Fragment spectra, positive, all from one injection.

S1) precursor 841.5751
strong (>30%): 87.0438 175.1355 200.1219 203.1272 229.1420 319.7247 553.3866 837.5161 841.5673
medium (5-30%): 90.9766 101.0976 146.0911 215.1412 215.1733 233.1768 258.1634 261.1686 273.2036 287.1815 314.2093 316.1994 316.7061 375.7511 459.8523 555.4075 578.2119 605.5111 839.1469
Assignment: Low-mass fragments fit 146.0911 C5H12N3O2+, 87.0438 C4H7O2+. RT 656 s.

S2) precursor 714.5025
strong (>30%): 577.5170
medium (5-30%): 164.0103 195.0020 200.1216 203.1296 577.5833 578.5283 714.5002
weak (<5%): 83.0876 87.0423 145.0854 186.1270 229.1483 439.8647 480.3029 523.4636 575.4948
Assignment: Ion formula probably C39H73NO8P+. A better scan would help confirm this. RT 604 s.
Assigned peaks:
145.0854 C7H13O3+
164.0103 C4H7NO4P+
186.1270 C13H16N+
480.3029 C23H47NO7P+
577.5170 C37H69O4+ loss of C2H4NO4P
714.5002 C39H73NO8P+ precursor

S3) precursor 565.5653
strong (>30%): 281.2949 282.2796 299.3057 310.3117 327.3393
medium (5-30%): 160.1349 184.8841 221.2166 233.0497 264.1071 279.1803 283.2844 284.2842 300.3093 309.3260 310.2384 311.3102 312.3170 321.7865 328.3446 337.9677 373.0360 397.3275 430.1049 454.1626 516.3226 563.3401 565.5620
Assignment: Ion formula probably C36H73N2O2+. RT 620 s.

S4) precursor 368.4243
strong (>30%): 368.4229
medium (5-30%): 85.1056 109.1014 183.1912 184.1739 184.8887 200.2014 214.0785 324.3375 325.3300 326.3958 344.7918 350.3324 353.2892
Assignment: Ion formula probably C25H54N+. A better scan would help confirm this. RT 619 s.

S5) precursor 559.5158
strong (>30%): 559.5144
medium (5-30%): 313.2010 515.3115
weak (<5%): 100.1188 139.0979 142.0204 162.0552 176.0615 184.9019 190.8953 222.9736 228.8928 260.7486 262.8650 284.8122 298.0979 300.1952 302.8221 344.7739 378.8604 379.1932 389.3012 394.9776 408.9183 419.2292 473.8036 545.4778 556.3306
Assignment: Ion formula probably C34H68N2NaO2+. Another ion of the same compound would help confirm this. RT 626 s.

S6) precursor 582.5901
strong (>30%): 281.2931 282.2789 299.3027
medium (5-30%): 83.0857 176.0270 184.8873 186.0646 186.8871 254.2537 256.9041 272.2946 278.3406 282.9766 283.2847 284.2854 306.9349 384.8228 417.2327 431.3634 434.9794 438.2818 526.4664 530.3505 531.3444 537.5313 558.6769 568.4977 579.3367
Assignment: Ion formula probably C36H76N3O2+. Another ion of the same compound would help confirm this. RT 632 s.

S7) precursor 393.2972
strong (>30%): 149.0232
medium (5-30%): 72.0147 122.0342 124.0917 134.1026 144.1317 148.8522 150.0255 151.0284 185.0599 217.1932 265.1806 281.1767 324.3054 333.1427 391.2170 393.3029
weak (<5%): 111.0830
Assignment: Composition C22H42NaO4+; not identified further. A better scan would help confirm this. RT 587 s.

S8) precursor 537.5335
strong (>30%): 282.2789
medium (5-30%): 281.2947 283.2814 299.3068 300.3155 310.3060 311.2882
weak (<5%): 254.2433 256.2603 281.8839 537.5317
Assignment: C34H69N2O2+; most likely C34H68N2O2 as [M+H]+. No structure assigned. A better scan would help confirm this. RT 630 s.
Ranked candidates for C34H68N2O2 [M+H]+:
N-[2-(hexadecanoylamino)ethyl]hexadecanamide, CCCCCCCCCCCCCCCC(=O)NCCNC(=O)CCCCCCCCCCCCCCC: 0.27
2-hexyl-N-[2-(2-hexyldecanoylamino)ethyl]decanamide, CCCCCCCCC(CCCCCC)C(=O)NCCNC(=O)C(CCCCCC)CCCCCCCC: 0.03
not listed: 0.70
Assigned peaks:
281.2947 C18H37N2+
282.2789 C18H36NO+
299.3068 C18H39N2O+
537.5317 C34H69N2O2+ precursor

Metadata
Mass spectrometer: maXis
Run type: blank
Study: CF Strains Todd Hewitt Agar
Keywords: Cystic fibrosis, bacterial isolates
Repository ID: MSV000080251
